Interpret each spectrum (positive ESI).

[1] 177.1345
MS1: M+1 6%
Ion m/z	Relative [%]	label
58.065	26	C3H8N+
59.073	16
60.056	5
118.086	100	C5H12NO2+ loss of CH5N3
-> Ion formula probably C6H17N4O2+. Observed at 611 s. Collision energy 53.

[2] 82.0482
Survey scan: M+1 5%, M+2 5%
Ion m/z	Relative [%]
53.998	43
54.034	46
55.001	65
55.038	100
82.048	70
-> Ion formula C4H5N2+; adduct and structure open. The selected precursor is its M+1 isotope peak. Observed at 592 s. Collision energy 53.

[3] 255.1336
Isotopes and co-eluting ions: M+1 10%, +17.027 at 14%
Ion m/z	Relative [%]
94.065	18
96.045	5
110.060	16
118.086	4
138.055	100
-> Formula candidates: C12H19N2O4+ (score 0.87, explains 94%). If C12H19N2O4+: fragments: 138.055 C7H8NO2+, 118.086 C5H12NO2+, 110.060 C6H8NO+, 96.045 C5H6NO+, 94.065 C6H8N+. Observed at 605 s. Collision energy 53.

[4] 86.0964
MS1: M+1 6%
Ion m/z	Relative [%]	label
53.003	16
57.058	28
58.065	39	C3H8N+ loss of C2H4
69.034	32
69.070	42	C5H9+ loss of NH3
86.097	100	C5H12N+ precursor
-> C5H12N+; most likely C5H11N as [M+H]+. No structure assigned. Observed at 614 s. Collision energy 53.
Structure candidates for C5H11N [M+H]+, most likely first: pentan-2-imine, CCCC(C)=N (0.11); Piperidine, C1CCNCC1 (0.10); other (0.79)

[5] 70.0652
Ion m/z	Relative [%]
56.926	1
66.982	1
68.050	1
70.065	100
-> Ion formula C4H8N+; adduct and structure open. Observed at 608 s. Collision energy 53.

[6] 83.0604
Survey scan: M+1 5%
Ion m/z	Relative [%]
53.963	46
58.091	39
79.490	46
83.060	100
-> Ion formula C4H7N2+; adduct and structure open. This scan alone may not settle the call. Some main peaks are unassigned, so the spectrum may be mixed. Observed at 598 s. Collision energy 53.

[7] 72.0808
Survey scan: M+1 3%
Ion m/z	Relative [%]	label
53.039	3
55.055	61	C4H7+ loss of NH3
56.050	11	C3H6N+ loss of CH4
57.058	35
70.065	4
72.081	100	C4H10N+ precursor
-> Ion formula C4H10N+; adduct and structure open. Observed at 599 s. Collision energy 53.

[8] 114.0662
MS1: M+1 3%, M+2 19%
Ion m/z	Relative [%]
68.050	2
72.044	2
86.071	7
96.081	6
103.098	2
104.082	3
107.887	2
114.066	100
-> Ion formula C4H8N3O+; adduct and structure open. Observed at 595 s. Collision energy 53.

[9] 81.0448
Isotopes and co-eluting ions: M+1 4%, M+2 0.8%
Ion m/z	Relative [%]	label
53.998	39
54.034	100	C3H4N+ loss of HCN
81.045	55	C4H5N2+ precursor
-> C4H5N2+; most likely C4H4N2 as [M+H]+. No structure assigned. Observed at 595 s. Collision energy 53.
Structure candidates for C4H4N2 [M+H]+, most likely first: Pyrimidine, c1cncnc1 (0.29); Pyridazine, c1ccnnc1 (0.07); Pyrazine, c1cnccn1 (0.07); other (0.57)

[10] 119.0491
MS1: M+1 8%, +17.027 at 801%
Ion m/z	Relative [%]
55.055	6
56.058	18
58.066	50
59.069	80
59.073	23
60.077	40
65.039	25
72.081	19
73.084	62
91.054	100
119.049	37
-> Ion formula C8H7O+; adduct and structure open. This scan alone may not settle the call. Observed at 595 s. Collision energy 53.

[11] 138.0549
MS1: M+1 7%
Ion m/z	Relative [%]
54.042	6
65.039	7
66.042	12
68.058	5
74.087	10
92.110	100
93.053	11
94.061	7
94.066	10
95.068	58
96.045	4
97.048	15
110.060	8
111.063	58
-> Ion formula probably C7H8NO2+. Some main peaks are unassigned, so the spectrum may be mixed. Observed at 605 s. Collision energy 53.

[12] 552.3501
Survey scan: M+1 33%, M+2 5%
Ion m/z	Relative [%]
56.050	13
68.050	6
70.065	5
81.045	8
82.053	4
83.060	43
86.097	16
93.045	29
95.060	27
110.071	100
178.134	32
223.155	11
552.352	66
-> Formula candidates: C26H46N7O6+ (score 0.12, explains 100%). Low-mass fragments fit 110.071 C5H8N3+, 95.060 C5H7N2+, 93.045 C5H5N2+, 86.097 C5H12N+, 83.060 C4H7N2+, 81.045 C4H5N2+, 68.050 C4H6N+, 56.050 C3H6N+. Observed at 614 s. Collision energy 53.

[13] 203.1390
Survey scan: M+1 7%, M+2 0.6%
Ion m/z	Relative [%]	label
58.066	6	C3H8N+
70.065	5	C4H8N+
72.045	4	C3H6NO+
98.060	5	C5H8NO+
100.076	100	C5H10NO+
126.091	9	C7H12NO+ loss of C2H7NO2
203.139	35	C9H19N2O3+ precursor
-> Tentatively N-Acetylisoputreanine, CC(=O)NCCCNCCCC(=O)O (C9H18N2O3, [M+H]+). Class: Carboxylic acids and derivatives. Observed at 585 s. Collision energy 53.
Structure candidates for C9H18N2O3 [M+H]+, most likely first: N-Acetylisoputreanine, CC(=O)NCCCNCCCC(=O)O (0.68); other (0.32)

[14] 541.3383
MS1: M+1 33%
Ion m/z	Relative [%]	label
70.065	20	C4H8N+
79.054	10	C6H7+
84.081	37	C5H10N+
91.055	23	C7H7+
92.002	10
105.034	10	C7H5O+
107.049	54	C7H7O+
112.112	27	C7H14N+
119.049	15	C8H7O+
132.057	13	C9H8O+•
155.118	13	C8H15N2O+
163.076	16	C10H11O2+
191.071	83	C11H11O3+
541.340	100	C30H45N4O5+ precursor
-> Ion formula probably C30H45N4O5+. Class: Cinnamic acids and derivatives. Observed at 614 s. Collision energy 53.

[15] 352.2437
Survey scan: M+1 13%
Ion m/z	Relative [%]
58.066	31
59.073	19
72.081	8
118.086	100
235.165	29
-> Low-mass fragments fit 118.086 C5H12NO2+, 72.081 C4H10N+, 58.066 C3H8N+. Observed at 602 s. Collision energy 53.

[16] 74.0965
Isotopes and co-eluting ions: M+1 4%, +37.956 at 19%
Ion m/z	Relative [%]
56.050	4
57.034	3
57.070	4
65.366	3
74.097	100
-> Ion formula probably C4H12N+. Observed at 591 s. Collision energy 53.

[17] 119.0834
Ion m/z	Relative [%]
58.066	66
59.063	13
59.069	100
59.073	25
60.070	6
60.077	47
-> Low-mass fragments fit 58.066 C3H8N+. The spectrum may be mixed. Observed at 599 s. Collision energy 53.

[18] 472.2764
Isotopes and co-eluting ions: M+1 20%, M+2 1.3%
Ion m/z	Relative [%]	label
55.055	6	C4H7+
70.065	100	C4H8N+
72.081	14	C4H10N+
86.097	23	C5H12N+
143.118	5	C7H15N2O+
187.108	12	C8H15N2O3+
203.103	18	C8H15N2O4+
454.268	6	C21H36N5O6+ loss of H2O
472.277	27	C21H38N5O7+ precursor
-> C21H38N5O7+; most likely C21H37N5O7 as [M+H]+. No structure assigned. Class: Polypeptides. Observed at 585 s. Collision energy 53.

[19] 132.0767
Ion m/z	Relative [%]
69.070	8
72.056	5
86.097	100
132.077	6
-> Ion formula C4H10N3O2+; adduct and structure open. Some main peaks are unassigned, so the spectrum may be mixed. The spectrum may be mixed. Observed at 614 s. Collision energy 53.

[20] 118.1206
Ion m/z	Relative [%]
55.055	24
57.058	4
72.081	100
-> Low-mass fragments fit 72.081 C4H10N+. The spectrum may be mixed. Observed at 579 s. Collision energy 53.

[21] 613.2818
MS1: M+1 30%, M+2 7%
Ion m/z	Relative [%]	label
55.055	22	C4H7+
70.065	27	C4H8N+
79.054	25	C6H7+
91.054	41	C7H7+
105.070	34	C8H9+
119.086	23	C9H11+
126.022	90	C2H8NO3S+
142.078	24	C11H10+•
155.086	30	C12H11+
209.132	25
235.148	22
514.284	100	C26H44NO7S+ loss of H5NO3S
531.312	80	C26H47N2O7S+ loss of H2O3S
613.281	73	C26H49N2O10S2+ precursor
-> Ion formula probably C26H49N2O10S2+. This spectrum alone may not be enough to confirm it. Observed at 586 s. Collision energy 53.
Structure candidates for C26H45NO10S2 [M+NH4]+, most likely first: 3-Sulfocholyltaurine, CC(CCC(=O)NCCS(=O)(=O)O)C1CCC2C3C(O)CC4CC(OS(=O)(=O)O)CCC4(C)C3CC(O)C12C (0.16); CC(CCC(=O)NCCS(=O)(=O)O)C1CCC2C3C(OS(=O)(=O)O)CC4CC(O)CCC4(C)C3CC(O)C12C (0.10); other (0.74)

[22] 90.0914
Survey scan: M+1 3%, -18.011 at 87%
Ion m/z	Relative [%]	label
70.065	12
72.081	100	C4H10N+ loss of H2O
90.091	57	C4H12NO+ precursor
-> Likely Dimethylethanolamine, CN(C)CCO (C4H11NO, [M+H]+). Class: Organonitrogen compounds. Observed at 596 s. Collision energy 53.
Structure candidates for C4H11NO [M+H]+, most likely first: Dimethylethanolamine, CN(C)CCO (0.77); other (0.23)

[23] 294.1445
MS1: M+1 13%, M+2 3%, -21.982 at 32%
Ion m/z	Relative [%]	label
56.050	21	C3H6N+
60.045	16	C2H6NO+
83.060	38	C4H7N2+
84.045	61	C4H6NO+
91.054	5	C7H7+
93.070	6	C7H9+
103.054	32	C8H7+
120.081	100	C8H10N+
166.087	18	C9H12NO2+
231.113	7	C13H15N2O2+ loss of CH5NO2
253.118	16	C12H17N2O4+ loss of C2H3N
276.135	31	C14H18N3O3+ loss of H2O
277.119	27	C14H17N2O4+ loss of NH3
294.146	6	C14H20N3O4+ precursor
-> [M+H]+ of C14H19N3O4; a weak lead is Gln-Phe, NC(=O)CCC(N)C(=O)NC(Cc1ccccc1)C(=O)O or something close to it. Observed at 589 s. Collision energy 53.
Structure candidates for C14H19N3O4 [M+H]+, most likely first: Gln-Phe, NC(=O)CCC(N)C(=O)NC(Cc1ccccc1)C(=O)O (0.67); other (0.33)

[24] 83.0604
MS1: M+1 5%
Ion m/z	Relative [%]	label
56.050	100	C3H6N+ loss of HCN
60.900	48
-> Ion formula C4H7N2+; adduct and structure open. This scan alone may not settle the call. Observed at 601 s. Collision energy 53.
Structure candidates for C4H6N2 [M+H]+, most likely first: Fomepizole, Cc1cn[nH]c1 (0.13); 1-Methylimidazole, Cn1ccnc1 (0.03); other (0.84)

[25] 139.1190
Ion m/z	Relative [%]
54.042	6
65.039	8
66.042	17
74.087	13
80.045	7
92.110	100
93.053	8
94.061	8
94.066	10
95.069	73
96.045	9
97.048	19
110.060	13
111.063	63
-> Unassigned. Observed at 604 s. Collision energy 53.

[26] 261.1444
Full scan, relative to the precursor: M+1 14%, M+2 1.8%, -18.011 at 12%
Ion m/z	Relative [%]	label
56.050	6	C3H6N+
60.045	4	C2H6NO+
83.060	5	C4H7N2+
84.045	24	C4H6NO+
85.048	5
86.097	100	C5H12N+
87.100	5
130.050	4	C5H8NO3+
148.060	21	C5H10NO4+
220.137	5
243.154	8
244.138	5
261.144	34	C11H21N2O5+ precursor
-> Likely Leu-Glu, CC(C)CC(N)C(=O)NC(CCC(=O)O)C(=O)O or a close isomer (C11H20N2O5, [M+H]+). Class: Carboxylic acids and derivatives. Observed at 589 s. Collision energy 53.
Structure candidates for C11H20N2O5 [M+H]+, most likely first: Leu-Glu, CC(C)CC(N)C(=O)NC(CCC(=O)O)C(=O)O (0.85); other (0.15)

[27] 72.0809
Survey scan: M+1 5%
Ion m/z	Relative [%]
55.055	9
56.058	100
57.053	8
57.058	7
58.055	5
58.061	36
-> Ion formula probably C4H10N+. This scan alone may not settle the call. Some main peaks are unassigned, so the spectrum may be mixed. Observed at 579 s. Collision energy 53.

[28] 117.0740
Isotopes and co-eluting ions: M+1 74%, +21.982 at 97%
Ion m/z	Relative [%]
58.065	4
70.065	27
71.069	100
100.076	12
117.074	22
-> Ion formula C5H10NO2+; adduct and structure open. The selected precursor is its M+1 isotope peak. Observed at 608 s. Collision energy 53.

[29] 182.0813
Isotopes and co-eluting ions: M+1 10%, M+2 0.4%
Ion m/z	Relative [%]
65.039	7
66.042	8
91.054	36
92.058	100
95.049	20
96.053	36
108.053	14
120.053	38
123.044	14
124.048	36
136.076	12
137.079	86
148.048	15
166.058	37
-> Ion formula C9H12NO3+; adduct and structure open. Some main peaks are unassigned, so the spectrum may be mixed. Observed at 592 s. Collision energy 53.

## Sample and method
Organism or sample type: Mus musculus
Instrument: Thermo Q Exactive Orbitrap
Sample: material: duodenum intestinal content; chromatography: HILIC; Merck SeQuant ZIC-HILIC (150 x 2.1 mm, 5 µm)
Study: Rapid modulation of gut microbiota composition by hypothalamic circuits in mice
